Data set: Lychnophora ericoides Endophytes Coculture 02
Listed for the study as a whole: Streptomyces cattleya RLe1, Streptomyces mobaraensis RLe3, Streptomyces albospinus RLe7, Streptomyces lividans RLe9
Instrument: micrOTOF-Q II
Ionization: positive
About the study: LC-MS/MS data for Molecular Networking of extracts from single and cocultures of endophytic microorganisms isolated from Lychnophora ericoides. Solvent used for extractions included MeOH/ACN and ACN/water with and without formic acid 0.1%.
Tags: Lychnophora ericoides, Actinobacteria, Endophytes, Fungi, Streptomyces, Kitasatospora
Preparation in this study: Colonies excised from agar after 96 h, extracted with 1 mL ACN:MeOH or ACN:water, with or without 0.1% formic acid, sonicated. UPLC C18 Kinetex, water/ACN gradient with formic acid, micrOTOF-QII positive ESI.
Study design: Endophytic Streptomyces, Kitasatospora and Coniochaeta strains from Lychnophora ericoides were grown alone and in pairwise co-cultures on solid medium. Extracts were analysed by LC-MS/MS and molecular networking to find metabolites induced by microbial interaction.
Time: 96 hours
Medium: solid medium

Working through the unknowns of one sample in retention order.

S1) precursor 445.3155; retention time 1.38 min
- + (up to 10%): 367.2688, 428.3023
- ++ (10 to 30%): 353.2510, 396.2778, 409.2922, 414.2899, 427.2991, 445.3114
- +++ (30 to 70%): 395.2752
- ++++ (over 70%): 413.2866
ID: Neutral losses: CH4O to 413.2866, 2 H2O to 409.2922.

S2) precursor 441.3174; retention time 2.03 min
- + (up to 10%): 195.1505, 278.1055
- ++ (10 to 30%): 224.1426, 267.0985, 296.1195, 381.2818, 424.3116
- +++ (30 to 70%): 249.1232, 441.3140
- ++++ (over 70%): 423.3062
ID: [M+H]+ of C21H40N6O4; probably Leupeptin Pr-LL, CCC(=O)NC(CC(C)C)C(=O)NC(CC(C)C)C(=O)NC(C=O)CCCNC(=N)N or a near isomer.

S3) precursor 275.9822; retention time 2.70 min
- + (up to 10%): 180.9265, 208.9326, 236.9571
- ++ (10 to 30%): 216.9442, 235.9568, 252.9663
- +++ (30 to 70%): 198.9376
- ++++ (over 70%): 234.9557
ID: Likely inorganic or metal-containing ion. Estimated probability 0.80.

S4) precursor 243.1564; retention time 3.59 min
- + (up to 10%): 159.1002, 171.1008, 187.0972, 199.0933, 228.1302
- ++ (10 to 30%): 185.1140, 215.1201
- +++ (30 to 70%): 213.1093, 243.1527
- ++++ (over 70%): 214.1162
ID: Unknown.

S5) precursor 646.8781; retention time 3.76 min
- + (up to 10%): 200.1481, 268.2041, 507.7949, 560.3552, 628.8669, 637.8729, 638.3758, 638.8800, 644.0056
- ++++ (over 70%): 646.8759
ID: Neutral losses: H2O to 628.8669.

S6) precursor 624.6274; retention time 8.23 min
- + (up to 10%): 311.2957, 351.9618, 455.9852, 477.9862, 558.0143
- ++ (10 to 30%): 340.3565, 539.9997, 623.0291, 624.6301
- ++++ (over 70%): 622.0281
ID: Best ion formula, uncertain: C40H82NO3+. Some main peaks are unassigned, so the spectrum may be mixed.

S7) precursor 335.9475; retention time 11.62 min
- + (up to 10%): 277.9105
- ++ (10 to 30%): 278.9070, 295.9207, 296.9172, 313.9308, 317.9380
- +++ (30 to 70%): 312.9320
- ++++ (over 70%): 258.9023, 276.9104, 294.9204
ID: Likely inorganic or metal-containing ion. Estimated probability 0.80.

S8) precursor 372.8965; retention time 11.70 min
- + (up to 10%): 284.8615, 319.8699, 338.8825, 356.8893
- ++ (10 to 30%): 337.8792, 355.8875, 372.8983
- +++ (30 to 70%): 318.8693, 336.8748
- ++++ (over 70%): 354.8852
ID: Neutral losses: H2O to 354.8852, 2 H2O to 336.8748.

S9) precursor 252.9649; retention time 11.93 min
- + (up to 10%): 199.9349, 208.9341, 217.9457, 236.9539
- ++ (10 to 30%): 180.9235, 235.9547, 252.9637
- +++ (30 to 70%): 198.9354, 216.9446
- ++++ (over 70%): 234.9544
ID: Likely inorganic or metal-containing ion. Estimated probability 0.80.

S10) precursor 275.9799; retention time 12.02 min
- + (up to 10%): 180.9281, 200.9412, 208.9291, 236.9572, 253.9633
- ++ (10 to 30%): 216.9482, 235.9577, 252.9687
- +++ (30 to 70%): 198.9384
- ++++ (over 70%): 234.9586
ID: Likely inorganic or metal-containing ion. Estimated probability 0.80.
